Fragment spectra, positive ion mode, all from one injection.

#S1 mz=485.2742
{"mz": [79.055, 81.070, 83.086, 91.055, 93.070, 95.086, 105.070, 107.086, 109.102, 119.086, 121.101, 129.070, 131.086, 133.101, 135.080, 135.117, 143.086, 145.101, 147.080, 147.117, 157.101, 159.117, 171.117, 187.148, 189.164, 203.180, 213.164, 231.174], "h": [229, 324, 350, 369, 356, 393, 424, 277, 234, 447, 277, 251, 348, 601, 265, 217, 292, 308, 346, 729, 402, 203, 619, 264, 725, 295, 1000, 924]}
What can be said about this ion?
Tentatively the lipid MGMG 16:4 (C25H40O9, [M+H]+). tR 8.6 min.

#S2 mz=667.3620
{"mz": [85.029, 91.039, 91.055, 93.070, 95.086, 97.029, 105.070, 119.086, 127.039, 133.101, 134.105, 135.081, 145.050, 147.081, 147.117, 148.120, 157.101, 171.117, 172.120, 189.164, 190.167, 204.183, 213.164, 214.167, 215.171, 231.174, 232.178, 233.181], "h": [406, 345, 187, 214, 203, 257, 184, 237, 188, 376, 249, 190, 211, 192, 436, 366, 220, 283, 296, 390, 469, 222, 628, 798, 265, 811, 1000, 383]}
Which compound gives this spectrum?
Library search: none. No formula scored well. By mass alone: 147.117 C11H15+, 133.101 C10H13+, 85.029 C4H5O2+. tR 8.7 min.

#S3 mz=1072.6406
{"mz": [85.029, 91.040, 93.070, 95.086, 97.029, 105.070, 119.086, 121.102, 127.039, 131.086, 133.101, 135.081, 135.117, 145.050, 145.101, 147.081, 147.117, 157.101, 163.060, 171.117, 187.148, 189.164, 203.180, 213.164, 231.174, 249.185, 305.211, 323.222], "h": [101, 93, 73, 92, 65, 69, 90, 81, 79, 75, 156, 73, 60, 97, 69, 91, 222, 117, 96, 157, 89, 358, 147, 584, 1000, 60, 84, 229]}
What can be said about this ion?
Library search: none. No formula scored well. By mass alone: 171.117 C13H15+, 147.117 C11H15+, 133.101 C10H13+. tR 8.7 min.

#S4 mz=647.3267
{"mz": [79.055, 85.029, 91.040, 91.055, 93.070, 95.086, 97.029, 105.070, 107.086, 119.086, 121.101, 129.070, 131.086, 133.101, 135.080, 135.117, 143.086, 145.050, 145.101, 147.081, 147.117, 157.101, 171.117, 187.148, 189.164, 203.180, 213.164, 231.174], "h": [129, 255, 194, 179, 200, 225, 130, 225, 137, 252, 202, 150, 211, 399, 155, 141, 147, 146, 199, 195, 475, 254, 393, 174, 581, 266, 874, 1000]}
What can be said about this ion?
Ion formula probably C31H51O14+. tR 8.7 min.

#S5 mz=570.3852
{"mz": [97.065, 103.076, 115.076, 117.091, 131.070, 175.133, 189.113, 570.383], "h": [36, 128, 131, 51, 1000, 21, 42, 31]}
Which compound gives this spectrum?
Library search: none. Ranked ion formulas (unconfirmed): C27H56NO11+ 0.76. If right, neutral C27H52O11, [M+NH4]+. By mass alone: 131.070 C6H11O3+, 115.076 C6H11O2+, 103.076 C5H11O2+. tR 8.8 min.

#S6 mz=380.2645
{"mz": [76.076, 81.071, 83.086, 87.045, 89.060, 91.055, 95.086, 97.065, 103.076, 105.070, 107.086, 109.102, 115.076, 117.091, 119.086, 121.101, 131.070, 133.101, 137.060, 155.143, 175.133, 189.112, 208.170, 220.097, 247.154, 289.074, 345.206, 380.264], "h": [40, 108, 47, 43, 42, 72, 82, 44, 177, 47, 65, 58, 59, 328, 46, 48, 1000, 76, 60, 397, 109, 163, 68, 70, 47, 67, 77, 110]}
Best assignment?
C18H38NO7+; most likely C18H34O7 as [M+NH4]+. No structure assigned. tR 9.0 min.

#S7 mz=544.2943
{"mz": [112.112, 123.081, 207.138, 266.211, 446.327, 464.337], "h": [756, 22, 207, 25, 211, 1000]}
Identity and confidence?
Assigned ions: 464.337 C27H46NO5+, 446.327 C27H44NO4+, 207.138 C13H19O2+, 112.112 C7H14N+. Ion formula probably C27H46NO8S+. tR 9.0 min.

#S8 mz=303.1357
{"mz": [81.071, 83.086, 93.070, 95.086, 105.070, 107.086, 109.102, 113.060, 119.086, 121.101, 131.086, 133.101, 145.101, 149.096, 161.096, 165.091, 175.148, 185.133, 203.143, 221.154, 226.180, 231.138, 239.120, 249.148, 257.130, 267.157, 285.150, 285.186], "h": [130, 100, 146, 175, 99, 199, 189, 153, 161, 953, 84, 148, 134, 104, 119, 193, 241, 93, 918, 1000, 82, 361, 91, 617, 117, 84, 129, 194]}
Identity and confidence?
Ion formula probably C15H24ClO4+. Another ion of the same compound would help confirm this. tR 9.0 min.

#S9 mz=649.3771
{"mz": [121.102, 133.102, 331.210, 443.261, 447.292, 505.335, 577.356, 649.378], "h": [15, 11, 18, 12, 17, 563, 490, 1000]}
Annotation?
Assigned ions: 577.356 C27H54NaO11+, 505.335 C24H50NaO9+. Ion formula probably C30H58NaO13+. tR 9.1 min.

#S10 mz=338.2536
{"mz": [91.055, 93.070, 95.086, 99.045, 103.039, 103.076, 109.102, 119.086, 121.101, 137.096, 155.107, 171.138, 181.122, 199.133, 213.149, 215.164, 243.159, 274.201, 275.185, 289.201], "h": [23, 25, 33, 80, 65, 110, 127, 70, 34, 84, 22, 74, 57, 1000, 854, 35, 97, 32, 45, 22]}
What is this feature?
Main product ions: 243.159 C13H23O4+, 137.096 C9H13O+, 109.102 C8H13+, 103.076 C5H11O2+. C16H36NO6+; most likely C16H32O6 as [M+NH4]+. No structure assigned. Some main peaks are unassigned, so the spectrum may be mixed. tR 9.1 min.

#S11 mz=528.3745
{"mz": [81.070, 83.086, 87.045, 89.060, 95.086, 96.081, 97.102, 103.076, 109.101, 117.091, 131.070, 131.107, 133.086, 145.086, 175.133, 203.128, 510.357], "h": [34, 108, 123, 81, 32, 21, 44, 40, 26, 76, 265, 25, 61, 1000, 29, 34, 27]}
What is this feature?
Main product ions: 145.086 C7H13O3+, 131.070 C6H11O3+, 87.045 C4H7O2+, 83.086 C6H11+. C25H54NO10+; most likely C25H50O10 as [M+NH4]+. No structure assigned. tR 9.2 min.

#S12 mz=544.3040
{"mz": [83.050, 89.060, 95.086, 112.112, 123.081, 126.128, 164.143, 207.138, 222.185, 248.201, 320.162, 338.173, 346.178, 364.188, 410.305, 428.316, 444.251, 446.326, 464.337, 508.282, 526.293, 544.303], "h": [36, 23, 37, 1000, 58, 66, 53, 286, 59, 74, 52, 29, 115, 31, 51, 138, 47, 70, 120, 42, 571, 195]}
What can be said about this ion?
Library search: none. Ranked ion formulas (unconfirmed): C29H47KNO6+ 0.38; C28H47ClNO7+ 0.10. By mass alone: 126.128 C8H16N+, 123.081 C8H11O+, 112.112 C7H14N+. tR 9.2 min.

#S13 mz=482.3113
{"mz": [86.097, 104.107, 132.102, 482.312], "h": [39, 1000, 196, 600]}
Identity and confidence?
[M+H]+ of C26H43NO7; a weak lead is CCC=CCC=CCC=CCC=CCCC(=O)OCC(O)COC(OCC[N+](C)(C)C)C(=O)[O-] or something close to it. tR 9.2 min.

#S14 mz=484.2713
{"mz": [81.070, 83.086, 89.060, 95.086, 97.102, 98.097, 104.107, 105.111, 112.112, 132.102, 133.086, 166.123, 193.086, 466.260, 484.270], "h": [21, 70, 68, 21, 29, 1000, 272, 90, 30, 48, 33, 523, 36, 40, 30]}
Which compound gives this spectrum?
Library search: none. Ranked ion formulas (unconfirmed): C25H42NO6S+ 0.23. By mass alone: 166.123 C10H16NO+, 104.107 C5H14NO+, 98.097 C6H12N+. Possible markers: 104.107 (choline). tR 9.2 min.

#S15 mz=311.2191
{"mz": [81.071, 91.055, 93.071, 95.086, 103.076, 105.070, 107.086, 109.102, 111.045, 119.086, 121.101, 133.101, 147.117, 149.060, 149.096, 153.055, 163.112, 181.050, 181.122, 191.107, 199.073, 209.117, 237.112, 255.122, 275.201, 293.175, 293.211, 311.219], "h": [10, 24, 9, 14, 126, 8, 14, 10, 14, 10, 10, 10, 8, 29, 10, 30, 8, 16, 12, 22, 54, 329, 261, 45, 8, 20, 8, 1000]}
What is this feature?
Ion formula probably C16H32NaO4+. Another ion of the same compound would help confirm this. tR 9.2 min.

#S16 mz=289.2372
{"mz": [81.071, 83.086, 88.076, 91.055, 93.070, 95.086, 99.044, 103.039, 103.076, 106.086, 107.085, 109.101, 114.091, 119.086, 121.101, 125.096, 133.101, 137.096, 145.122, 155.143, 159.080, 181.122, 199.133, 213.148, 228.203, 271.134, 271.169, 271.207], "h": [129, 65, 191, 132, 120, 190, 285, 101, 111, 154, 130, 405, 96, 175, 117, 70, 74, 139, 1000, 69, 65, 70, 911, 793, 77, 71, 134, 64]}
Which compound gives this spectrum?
Ion formula probably C16H33O4+. tR 9.3 min.

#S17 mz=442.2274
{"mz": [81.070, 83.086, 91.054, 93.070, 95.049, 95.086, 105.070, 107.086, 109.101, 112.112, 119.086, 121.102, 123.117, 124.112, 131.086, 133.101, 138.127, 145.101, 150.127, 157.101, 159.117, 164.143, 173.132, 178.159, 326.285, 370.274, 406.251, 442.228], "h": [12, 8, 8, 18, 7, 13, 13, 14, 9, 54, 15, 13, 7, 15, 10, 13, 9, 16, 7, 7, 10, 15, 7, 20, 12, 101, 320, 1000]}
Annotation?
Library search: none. No formula scored well. Precursor loses HCl to 406.251. By mass alone: 112.112 C7H14N+, 93.070 C7H9+. tR 9.3 min.

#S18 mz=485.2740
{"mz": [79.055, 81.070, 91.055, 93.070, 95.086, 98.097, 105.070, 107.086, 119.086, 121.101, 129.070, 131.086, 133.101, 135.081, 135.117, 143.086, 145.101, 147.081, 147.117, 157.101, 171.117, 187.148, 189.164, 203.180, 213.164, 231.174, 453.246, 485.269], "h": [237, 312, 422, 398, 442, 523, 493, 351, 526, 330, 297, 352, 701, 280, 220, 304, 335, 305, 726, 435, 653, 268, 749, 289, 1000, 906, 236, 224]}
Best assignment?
Fragments: 231.174 C16H23O+, 213.164 C16H21+, 189.164 C14H21+, 147.117 C11H15+. Tentatively the lipid MGMG 16:4 (C25H40O9, [M+H]+). tR 9.3 min.

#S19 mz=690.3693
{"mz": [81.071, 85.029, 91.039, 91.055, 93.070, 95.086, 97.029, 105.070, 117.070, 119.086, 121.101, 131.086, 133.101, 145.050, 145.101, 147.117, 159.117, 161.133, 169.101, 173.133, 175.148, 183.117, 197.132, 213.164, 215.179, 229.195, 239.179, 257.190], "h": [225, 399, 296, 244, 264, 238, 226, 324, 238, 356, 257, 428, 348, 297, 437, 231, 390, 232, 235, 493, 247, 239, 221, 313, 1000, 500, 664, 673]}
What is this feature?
Ion formula probably C33H56NO14+. tR 9.4 min.

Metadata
Source given for the study: environmental samples
Mass spectrometer: Q Exactive
Preparation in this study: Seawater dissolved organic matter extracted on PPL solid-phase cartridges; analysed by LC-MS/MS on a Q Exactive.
Setting: coastal survey (SMART)
Material: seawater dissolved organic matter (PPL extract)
Extract: PPL solid phase extraction
Study: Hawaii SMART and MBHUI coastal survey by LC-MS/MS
Keywords: DOM, Hawaii, Non-targeted LC-MS/MS
